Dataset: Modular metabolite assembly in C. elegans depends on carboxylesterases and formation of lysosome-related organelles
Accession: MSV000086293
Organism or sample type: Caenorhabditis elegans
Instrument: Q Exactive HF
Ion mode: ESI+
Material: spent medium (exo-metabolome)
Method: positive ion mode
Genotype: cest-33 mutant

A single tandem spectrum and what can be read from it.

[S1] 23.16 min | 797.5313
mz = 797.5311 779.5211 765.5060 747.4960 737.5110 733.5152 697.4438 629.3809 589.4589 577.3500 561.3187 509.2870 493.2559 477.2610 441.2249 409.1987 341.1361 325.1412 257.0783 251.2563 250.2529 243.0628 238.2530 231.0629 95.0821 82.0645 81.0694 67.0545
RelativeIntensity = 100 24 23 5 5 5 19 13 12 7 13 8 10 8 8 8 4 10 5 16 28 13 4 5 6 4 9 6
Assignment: By mass alone: 82.0645 C5H8N+, 81.0694 C6H9+, 67.0545 C5H7+.
